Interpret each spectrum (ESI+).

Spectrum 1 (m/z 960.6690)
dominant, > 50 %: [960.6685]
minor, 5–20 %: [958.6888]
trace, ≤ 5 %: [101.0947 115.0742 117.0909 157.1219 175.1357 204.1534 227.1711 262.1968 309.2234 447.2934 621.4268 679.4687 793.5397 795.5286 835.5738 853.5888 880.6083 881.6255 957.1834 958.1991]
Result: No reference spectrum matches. Formula: undetermined. Small ions: 157.1219 C9H17O2+, 117.0909 C6H13O2+. Eluted at 562 s.

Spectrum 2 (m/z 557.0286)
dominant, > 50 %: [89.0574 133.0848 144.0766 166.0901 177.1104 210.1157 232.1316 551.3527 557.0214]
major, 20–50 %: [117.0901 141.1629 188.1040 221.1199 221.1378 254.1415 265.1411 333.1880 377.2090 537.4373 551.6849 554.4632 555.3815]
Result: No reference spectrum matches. Formula: undetermined. Small ions: 144.0766 C5H10N3O2+, 141.1629 C10H21+. Eluted at 437 s.

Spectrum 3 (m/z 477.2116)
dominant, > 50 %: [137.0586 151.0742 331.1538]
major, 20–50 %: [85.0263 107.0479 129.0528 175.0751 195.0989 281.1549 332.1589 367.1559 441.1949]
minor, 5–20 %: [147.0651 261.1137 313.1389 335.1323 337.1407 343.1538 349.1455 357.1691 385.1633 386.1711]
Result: Best ion formula, uncertain: C25H33O9+. A better scan would help confirm this. Eluted at 180 s.

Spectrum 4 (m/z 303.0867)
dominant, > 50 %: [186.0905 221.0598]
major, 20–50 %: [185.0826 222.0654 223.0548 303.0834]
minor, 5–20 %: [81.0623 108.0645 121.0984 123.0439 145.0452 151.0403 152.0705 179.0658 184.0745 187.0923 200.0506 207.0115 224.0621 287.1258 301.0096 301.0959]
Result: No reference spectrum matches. Formula: undetermined. Small ions: 152.0705 C8H10NO2+, 123.0439 C7H7O2+. Eluted at 38 s.
